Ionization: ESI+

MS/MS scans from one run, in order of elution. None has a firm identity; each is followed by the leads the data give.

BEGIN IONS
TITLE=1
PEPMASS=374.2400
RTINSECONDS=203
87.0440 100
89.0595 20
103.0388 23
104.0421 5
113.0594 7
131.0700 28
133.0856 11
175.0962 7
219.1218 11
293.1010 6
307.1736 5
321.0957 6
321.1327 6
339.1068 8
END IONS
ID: By mass alone: 131.0700 C6H11O3+, 113.0594 C6H9O2+, 103.0388 C4H7O3+, 89.0595 C4H9O2+, 87.0440 C4H7O2+. No formula scored well. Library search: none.

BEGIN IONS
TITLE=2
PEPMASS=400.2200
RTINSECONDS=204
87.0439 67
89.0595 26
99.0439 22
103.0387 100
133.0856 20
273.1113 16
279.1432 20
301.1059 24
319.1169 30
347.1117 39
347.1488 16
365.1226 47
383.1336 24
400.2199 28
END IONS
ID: By mass alone: 103.0387 C4H7O3+, 99.0439 C5H7O2+, 89.0595 C4H9O2+, 87.0439 C4H7O2+. No formula scored well. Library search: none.

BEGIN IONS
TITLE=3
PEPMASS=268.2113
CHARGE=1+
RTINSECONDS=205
87.0440 94 C4H7O2+
89.0596 53 C4H9O2+
103.0751 41 C5H11O2+
117.0544 61 C5H9O3+
131.0701 42 C6H11O3+
133.0857 28
147.1013 58 C7H15O3+
222.1119 31
223.1539 100 C10H23O5+ (C2H7N lost)
233.0822 30
250.1075 61
250.1441 46
250.2162 37
251.0914 28
END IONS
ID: Ion C12H30NO5+, likely [M+NH4]+ of C12H26O5; structure open. This scan alone may not settle the call.

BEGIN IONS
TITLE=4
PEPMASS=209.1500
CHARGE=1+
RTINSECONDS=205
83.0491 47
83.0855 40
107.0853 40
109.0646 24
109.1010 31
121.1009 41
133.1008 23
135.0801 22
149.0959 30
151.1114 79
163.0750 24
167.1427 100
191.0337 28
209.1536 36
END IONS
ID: By mass alone: 167.1427 C11H19O+, 151.1114 C10H15O+, 135.0801 C9H11O+, 83.0855 C6H11+. No formula scored well. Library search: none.

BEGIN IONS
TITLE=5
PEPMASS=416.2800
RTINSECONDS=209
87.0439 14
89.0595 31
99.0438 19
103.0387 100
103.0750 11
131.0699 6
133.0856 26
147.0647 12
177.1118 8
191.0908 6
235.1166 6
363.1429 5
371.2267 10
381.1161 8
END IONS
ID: By mass alone: 147.0647 C6H11O4+, 131.0699 C6H11O3+, 103.0750 C5H11O2+, 103.0387 C4H7O3+, 99.0438 C5H7O2+, 89.0595 C4H9O2+, 87.0439 C4H7O2+. No formula scored well. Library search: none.

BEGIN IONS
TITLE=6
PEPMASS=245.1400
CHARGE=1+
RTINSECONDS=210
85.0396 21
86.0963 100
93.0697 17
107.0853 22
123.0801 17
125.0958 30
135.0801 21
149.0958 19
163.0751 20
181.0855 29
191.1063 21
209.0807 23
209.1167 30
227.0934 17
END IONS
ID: By mass alone: 125.0958 C8H13O+, 123.0801 C8H11O+, 107.0853 C8H11+, 93.0697 C7H9+, 86.0963 C5H12N+, 85.0396 C3H5N2O+. No formula scored well. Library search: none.

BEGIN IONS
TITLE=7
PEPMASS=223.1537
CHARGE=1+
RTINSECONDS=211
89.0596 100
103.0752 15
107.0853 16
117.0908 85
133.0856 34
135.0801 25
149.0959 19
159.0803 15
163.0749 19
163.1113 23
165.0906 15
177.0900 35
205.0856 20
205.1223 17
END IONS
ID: By mass alone: 117.0908 C6H13O2+, 103.0752 C5H11O2+, 89.0596 C4H9O2+. No formula scored well. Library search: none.

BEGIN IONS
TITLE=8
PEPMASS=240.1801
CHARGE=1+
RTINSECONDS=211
89.0596 67 C4H9O2+
103.0751 100 C5H11O2+
117.0907 78 C6H13O2+
133.0856 37
147.1012 22 C7H15O3+ (C3H11NO2 lost)
177.1119 9 C8H17O4+ (C2H9NO lost)
194.0783 10
194.1158 14
205.0856 9
208.0598 9
222.0757 40
222.1107 27
223.0972 13
223.1536 90 C10H23O5+ (NH3 lost)
END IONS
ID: [M+NH4]+ of C10H22O5; best candidate, uncertain: 3,6,9,12-Tetraoxatetradecan-1-ol, CCOCCOCCOCCOCCO. Class: Organooxygen compounds.
Structure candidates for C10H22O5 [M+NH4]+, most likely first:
  3,6,9,12-Tetraoxatetradecan-1-ol, CCOCCOCCOCCOCCO 0.61
  not listed 0.39

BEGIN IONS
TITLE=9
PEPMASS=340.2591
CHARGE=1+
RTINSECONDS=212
96.0806 22 C6H10N+
113.1071 11 C6H13N2+
114.0911 23 C6H12NO+
127.0750 3
209.1644 51 C12H21N2O+
226.1911 7 C12H24N3O+
227.1750 23 C12H23N2O2+
305.1022 3
322.1282 3
322.2480 100 C18H32N3O2+ (H2O lost)
340.2582 89 precursor
END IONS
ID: [M+H]+ of C18H33N3O3; best candidate, uncertain: O=C1CCCCCNC(=O)CCCCCNC(=O)CCCCCN1.
Structure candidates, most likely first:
  O=C1CCCCCNC(=O)CCCCCNC(=O)CCCCCN1 as [M+H]+ 0.69
  6-[6-(6-aminohexanoylamino)hexanoylamino]hexanoic acid, NCCCCCC(=O)NCCCCCC(=O)NCCCCCC(=O)O as [M+H-H2O]+ 0.03
  not listed 0.28

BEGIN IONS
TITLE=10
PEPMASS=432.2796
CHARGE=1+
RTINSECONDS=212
87.0439 6 C4H7O2+
89.0595 100 C4H9O2+
133.0856 71
177.1117 21 C8H17O4+
221.1379 4
415.2527 19 C18H39O10+ (NH3 lost)
END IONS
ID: Likely Nonaethylene glycol, OCCOCCOCCOCCOCCOCCOCCOCCOCCO (C18H38O10, [M+NH4]+).
Structure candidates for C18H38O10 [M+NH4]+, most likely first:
  Nonaethylene glycol, OCCOCCOCCOCCOCCOCCOCCOCCOCCO 0.88
  not listed 0.12

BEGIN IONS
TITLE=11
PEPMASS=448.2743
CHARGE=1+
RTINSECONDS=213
87.0439 100 C4H7O2+
89.0595 21 C4H9O2+
95.0489 4 C6H7O+
113.0594 14 C6H9O2+
131.0700 16 C6H11O3+
133.0856 12
157.0857 4
175.0961 5 C8H15O4+
177.1117 4
219.1221 6 C10H19O5+
395.2265 5 C18H35O9+ (2 H2O + NH3 lost)
END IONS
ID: Best ion formula, uncertain: C18H42NO11+.

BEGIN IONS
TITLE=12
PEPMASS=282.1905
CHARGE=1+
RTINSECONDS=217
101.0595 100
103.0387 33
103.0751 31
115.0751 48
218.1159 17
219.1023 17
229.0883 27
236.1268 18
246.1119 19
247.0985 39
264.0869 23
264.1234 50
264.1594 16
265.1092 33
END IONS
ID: By mass alone: 103.0751 C5H11O2+. No formula scored well. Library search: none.

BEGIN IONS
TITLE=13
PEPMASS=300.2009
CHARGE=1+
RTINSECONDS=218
87.0439 100 C4H7O2+
131.0700 18 C6H11O3+
145.1009 5
159.1165 3
173.1321 5
201.1269 7
219.1223 22 C10H19O5+ (C2H11NO2 lost)
219.1385 13
237.1324 8 C10H21O6+ (C2H9NO lost)
247.1325 7
265.1068 5
265.1428 11
283.1169 3
283.1531 4
END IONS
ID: [M+NH4]+ of C12H26O7; best candidate, uncertain: Hexaethylene glycol, OCCOCCOCCOCCOCCOCCO. This scan alone may not settle the call.
Structure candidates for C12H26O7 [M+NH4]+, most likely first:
  Hexaethylene glycol, OCCOCCOCCOCCOCCOCCO 0.56
  not listed 0.44

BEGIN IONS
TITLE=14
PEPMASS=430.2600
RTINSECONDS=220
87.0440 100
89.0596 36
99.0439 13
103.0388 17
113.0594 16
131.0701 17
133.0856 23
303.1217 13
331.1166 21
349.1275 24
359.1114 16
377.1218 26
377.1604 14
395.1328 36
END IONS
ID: By mass alone: 131.0701 C6H11O3+, 113.0594 C6H9O2+, 103.0388 C4H7O3+, 99.0439 C5H7O2+, 89.0596 C4H9O2+, 87.0440 C4H7O2+. No formula scored well. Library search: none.

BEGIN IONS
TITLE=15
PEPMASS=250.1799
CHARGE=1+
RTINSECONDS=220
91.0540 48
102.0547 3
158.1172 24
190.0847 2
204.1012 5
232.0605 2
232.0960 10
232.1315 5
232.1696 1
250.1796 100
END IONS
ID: Ranked ion formulas (unconfirmed): C15H24NO2+ (49% of fragment height). Top candidate: [M+H]+ of C15H23NO2. If C15H24NO2+: main product ions: 158.1172 C8H16NO2+, 102.0547 C4H8NO2+, 91.0540 C7H7+. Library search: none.

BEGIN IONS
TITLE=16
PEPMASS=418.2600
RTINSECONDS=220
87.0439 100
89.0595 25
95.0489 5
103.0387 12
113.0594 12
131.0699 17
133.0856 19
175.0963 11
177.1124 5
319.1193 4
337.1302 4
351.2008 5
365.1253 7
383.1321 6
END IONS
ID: By mass alone: 131.0699 C6H11O3+, 113.0594 C6H9O2+, 103.0387 C4H7O3+, 89.0595 C4H9O2+, 87.0439 C4H7O2+. No formula scored well. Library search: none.

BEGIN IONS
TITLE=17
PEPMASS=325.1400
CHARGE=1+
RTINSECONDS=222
81.0335 12 C5H5O+
99.0439 8 C5H7O2+
175.0867 5 C10H11N2O+
191.0811 100 C10H11N2O2+
261.1126 4
289.1129 5
307.1274 42 C15H19N2O5+ (H2O lost)
325.1369 23 precursor
END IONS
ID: Likely Quinoxalinedione + 2Methyl +, Cc1cc2[nH]c(=O)c(=O)n(CC(O)C(O)C(O)CO)c2cc1C or a close isomer (C15H20N2O6, [M+H]+).
Structure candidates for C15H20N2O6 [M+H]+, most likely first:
  Quinoxalinedione + 2Methyl +, Cc1cc2[nH]c(=O)c(=O)n(CC(O)C(O)C(O)CO)c2cc1C 0.26
  not listed 0.74

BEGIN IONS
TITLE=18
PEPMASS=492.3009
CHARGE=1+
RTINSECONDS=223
87.0440 100 C4H7O2+
89.0596 27 C4H9O2+
95.0490 5 C6H7O+
113.0594 18 C6H9O2+
117.0907 3
131.0700 14 C6H11O3+
133.0856 18
157.0856 5 C8H13O3+
175.0961 7 C8H15O4+
177.1118 4 C8H17O4+
219.1223 3
END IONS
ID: [M+NH4]+ of C20H42O12; a weak lead is OCCOCCOCCOCCOCCOOCCOCCOCCOCCOCCO or something close to it.
Structure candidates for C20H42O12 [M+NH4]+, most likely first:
  OCCOCCOCCOCCOCCOOCCOCCOCCOCCOCCO 0.20
  not listed 0.80

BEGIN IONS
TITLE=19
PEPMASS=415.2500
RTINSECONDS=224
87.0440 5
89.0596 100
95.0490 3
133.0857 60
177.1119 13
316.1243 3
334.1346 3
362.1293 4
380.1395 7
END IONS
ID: By mass alone: 89.0596 C4H9O2+, 87.0440 C4H7O2+. Ranked ion formulas (unconfirmed): C22H39O5S+ (65% of fragment height). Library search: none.

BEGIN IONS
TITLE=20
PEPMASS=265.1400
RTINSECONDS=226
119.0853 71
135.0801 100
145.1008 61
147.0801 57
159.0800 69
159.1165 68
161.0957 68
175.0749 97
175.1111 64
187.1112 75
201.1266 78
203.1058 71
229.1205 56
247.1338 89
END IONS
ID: No formula scored well. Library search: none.

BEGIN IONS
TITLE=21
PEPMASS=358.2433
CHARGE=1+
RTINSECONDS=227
89.0596 75 C4H9O2+
103.0751 100 C5H11O2+
133.0856 56
147.1012 40 C7H15O3+
177.1119 15 C8H17O4+
259.0957 8
277.1064 14
295.1165 10
305.1009 13
305.1375 12
323.1116 23
323.1482 12
341.1227 12
341.2162 37 C15H33O8+ (NH3 lost)
END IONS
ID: [M+NH4]+ of C15H32O8; a weak lead is COCCOCCOCCOCCOCCOCCOCCO or something close to it.
Structure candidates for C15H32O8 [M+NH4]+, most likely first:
  COCCOCCOCCOCCOCCOCCOCCO 0.40
  not listed 0.60

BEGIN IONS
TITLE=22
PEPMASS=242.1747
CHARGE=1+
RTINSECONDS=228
107.0853 6 C8H11+
147.0802 6 C10H11O+ (C3H13NO2 lost)
161.0958 7 C11H13O+ (C2H11NO2 lost)
165.0907 6 C10H13O2+ (C3H11NO lost)
179.1061 8 C11H15O2+ (C2H9NO lost)
189.0906 7
196.1691 66 C12H22NO+ (CH2O2 lost)
207.0656 6
207.1013 20
224.0927 5
224.1258 12
224.2004 8
225.1117 16
242.1743 100 precursor
END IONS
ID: Ion C13H24NO3+, likely [M+H]+ of C13H23NO3; structure open.

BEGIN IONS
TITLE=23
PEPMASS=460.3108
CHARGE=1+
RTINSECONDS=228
87.0440 18 C4H7O2+
89.0596 100 C4H9O2+
103.0388 94 C4H7O3+
103.0751 9 C5H11O2+
131.0701 9 C6H11O3+
133.0857 92
147.0650 11 C6H11O4+
177.1118 32 C8H17O4+
221.1379 6 C10H21O5+
235.1169 6 C10H19O6+
361.1271 5
407.1301 6
415.2529 38 C18H39O10+ (C2H7N lost)
460.3111 10 precursor
END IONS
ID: [M+NH4]+ of C20H42O10; a weak lead is OCCOCCOCCOCCOCCCCOCCOCCOCCOCCO or something close to it.

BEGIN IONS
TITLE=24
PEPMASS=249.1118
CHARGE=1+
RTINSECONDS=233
129.0694 9 C10H9+
131.0853 15 C10H11+
143.0852 10 C11H11+
159.0802 23 C11H11O+ (C3H6O3 lost)
161.0957 17 C11H13O+ (C3H4O3 lost)
187.0749 19 C12H11O2+ (C2H6O2 lost)
187.1236 11
189.0898 17 C12H13O2+ (C2H4O2 lost)
203.1051 11
204.1015 10
231.0653 18
231.1029 16
231.1484 35
249.1125 100 precursor
END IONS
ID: Composition C14H17O4+; not identified further.
Structure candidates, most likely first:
  C=C1C(=O)OC2CC(C)C3C=CC(=O)C3(O)CC12 as [M+H]+ 0.06
  C=C1C(=O)OC2CC(C)C3C(=O)OC(O)C3(C)CC12 as [M+H-H2O]+ 0.04
  C=C1C(=O)OC2CC(C)C(C(=O)C(C)=O)=CCC12 as [M+H]+ (in silico) 0.03
  not listed 0.87

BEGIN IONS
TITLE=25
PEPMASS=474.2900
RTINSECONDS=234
87.0440 100 C4H7O2+
89.0596 68 C4H9O2+
103.0388 61 C4H7O3+
107.0490 19 C7H7O+
113.0595 24 C6H9O2+
131.0701 26 C6H11O3+
133.0857 52
177.1120 15 C8H17O4+
212.1177 15
375.1433 13
403.1370 14
421.1484 19
429.2325 15 C18H37O11+ (C2H7N lost)
439.1666 14
END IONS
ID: Ion C20H44NO11+, likely [M+NH4]+ of C20H40O11; structure open. This scan alone may not settle the call.

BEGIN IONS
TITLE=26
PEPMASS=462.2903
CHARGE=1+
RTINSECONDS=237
87.0440 100 C4H7O2+
89.0596 27 C4H9O2+
95.0490 6 C6H7O+
103.0388 7 C4H7O3+
113.0595 15 C6H9O2+
131.0701 17 C6H11O3+
133.0857 15
157.0858 3
175.0963 7 C8H15O4+
177.1118 5 C8H17O4+
219.1222 6 C10H19O5+
395.2267 5 C18H35O9+ (CH9NO2 lost)
END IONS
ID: Ion C19H44NO11+, likely [M+NH4]+ of C19H40O11; structure open. Class: Organooxygen compounds.
Structure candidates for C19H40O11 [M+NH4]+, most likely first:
  COC(O)COCCOCCOCCOCCOCCOCCOCCOCCO 0.18
  OCCOCCOCCOCCOCCOCCOCCOCCOCCOCO 0.05
  not listed 0.77

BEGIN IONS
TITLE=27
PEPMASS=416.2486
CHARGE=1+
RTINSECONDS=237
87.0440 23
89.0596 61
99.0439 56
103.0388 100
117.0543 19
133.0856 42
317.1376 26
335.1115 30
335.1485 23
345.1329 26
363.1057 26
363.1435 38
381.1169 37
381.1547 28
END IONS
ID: Composition C17H38NO10+; not identified further. This scan alone may not settle the call.

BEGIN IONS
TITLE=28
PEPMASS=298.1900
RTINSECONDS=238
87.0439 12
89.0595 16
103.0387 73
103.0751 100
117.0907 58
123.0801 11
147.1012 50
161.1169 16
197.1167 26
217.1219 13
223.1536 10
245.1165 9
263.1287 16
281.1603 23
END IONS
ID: By mass alone: 161.1169 C8H17O3+, 147.1012 C7H15O3+, 123.0801 C8H11O+, 117.0907 C6H13O2+, 103.0751 C5H11O2+, 89.0595 C4H9O2+, 87.0439 C4H7O2+. No formula scored well. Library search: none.

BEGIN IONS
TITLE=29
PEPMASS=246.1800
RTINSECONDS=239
99.0438 4 C5H7O2+
133.1009 5
153.0908 6 C9H13O2+ (C2H11N3O lost)
165.0907 4
168.1380 17 C10H18NO+ (CH6N2O2 lost)
169.0856 10
183.1013 6
186.1484 11 C10H20NO2+ (CH4N2O lost)
193.1213 6
211.0966 7
211.1320 12
228.1707 6 C11H22N3O2+ (H2O lost)
229.1068 7
246.1811 100 precursor
END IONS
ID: Best ion formula, uncertain: C11H24N3O3+. This scan alone may not settle the call.
